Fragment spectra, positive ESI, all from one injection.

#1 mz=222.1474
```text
43.0179 ; intensité 42 C2H3O+
59.0486 ; intensité 45 C3H7O+
70.9588 ; intensité 36
81.0691 ; intensité 34
86.9530 ; intensité 51
108.0441 ; intensité 39
117.0567 ; intensité 54
122.0959 ; intensité 1000 C8H12N+
143.0667 ; intensité 62
152.0267 ; intensité 78
164.0252 ; intensité 36
179.0909 ; intensité 36
180.0201 ; intensité 267
222.1465 ; intensité 364 precursor
```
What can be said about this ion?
Tentative composition C13H20NO2+.

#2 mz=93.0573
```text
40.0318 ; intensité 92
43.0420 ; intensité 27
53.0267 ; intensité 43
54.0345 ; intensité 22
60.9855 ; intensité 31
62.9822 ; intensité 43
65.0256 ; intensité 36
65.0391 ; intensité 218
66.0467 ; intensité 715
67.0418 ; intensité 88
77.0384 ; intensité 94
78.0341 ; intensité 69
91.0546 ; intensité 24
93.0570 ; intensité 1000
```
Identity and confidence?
Neutral losses: HCN to 66.0467. Small ions: 78.0341 C5H4N+, 77.0384 C6H5+, 65.0391 C5H5+.

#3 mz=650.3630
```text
110.0720 ; intensité 39 C5H8N3+
208.0704 ; intensité 32 C9H10N3O3+
209.1003 ; intensité 32
225.0977 ; intensité 163
296.1345 ; intensité 181
409.2170 ; intensité 110
478.2346 ; intensité 28
522.3052 ; intensité 35
537.2771 ; intensité 384
538.2764 ; intensité 61
622.3665 ; intensité 122 C28H48N9O7+ loss of CO
632.3473 ; intensité 128 C29H46N9O7+ loss of H2O
633.3367 ; intensité 56 C29H45N8O8+ loss of NH3
650.3610 ; intensité 1000 precursor
```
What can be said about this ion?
Tentative composition C29H48N9O8+.

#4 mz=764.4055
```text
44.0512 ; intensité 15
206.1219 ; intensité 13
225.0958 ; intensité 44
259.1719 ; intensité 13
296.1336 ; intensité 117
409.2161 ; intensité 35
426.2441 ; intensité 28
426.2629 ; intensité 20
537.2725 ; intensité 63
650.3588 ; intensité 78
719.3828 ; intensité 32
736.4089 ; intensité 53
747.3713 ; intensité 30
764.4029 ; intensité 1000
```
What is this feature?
Neutral losses: CO to 736.4089, CH3NO to 719.3828.

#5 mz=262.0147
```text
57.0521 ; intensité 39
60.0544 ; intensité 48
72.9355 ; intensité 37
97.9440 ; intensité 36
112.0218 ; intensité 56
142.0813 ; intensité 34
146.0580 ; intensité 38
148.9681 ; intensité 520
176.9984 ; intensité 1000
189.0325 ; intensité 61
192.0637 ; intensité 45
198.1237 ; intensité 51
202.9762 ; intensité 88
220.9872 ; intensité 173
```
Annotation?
Probably not a sample metabolite as such: iron adduct ion, FeC11H12NO3+.

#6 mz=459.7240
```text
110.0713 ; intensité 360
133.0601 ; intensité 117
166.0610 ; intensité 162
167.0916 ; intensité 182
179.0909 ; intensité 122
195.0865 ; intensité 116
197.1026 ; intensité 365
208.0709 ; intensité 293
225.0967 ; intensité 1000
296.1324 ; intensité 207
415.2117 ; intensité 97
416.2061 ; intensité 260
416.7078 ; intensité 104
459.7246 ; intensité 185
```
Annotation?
Unassigned.

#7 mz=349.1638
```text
69.0699 ; intensité 20 C5H9+
86.0601 ; intensité 24
116.0711 ; intensité 28
128.1430 ; intensité 34
172.1295 ; intensité 26
185.0575 ; intensité 25
194.0761 ; intensité 16
220.1170 ; intensité 24
247.0956 ; intensité 155 C14H15O4+
254.0730 ; intensité 17
292.1543 ; intensité 30
305.1584 ; intensité 101
331.1524 ; intensité 437 C19H23O5+ loss of H2O
349.1626 ; intensité 1000 precursor
```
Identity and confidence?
Tentative composition C19H25O6+.

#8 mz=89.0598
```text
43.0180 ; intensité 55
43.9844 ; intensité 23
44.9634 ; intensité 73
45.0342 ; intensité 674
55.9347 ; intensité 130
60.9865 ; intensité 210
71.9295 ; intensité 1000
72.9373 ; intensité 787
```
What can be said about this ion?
Tentative composition C4H9O2+. Much of the strong signal is not assigned to this ion.

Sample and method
Organism: Homo sapiens
Instrument: 6545 Q-TOF LC/MS
Dataset: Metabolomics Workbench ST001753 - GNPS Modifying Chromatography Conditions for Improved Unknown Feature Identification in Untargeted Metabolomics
Keywords: GNPS
Repository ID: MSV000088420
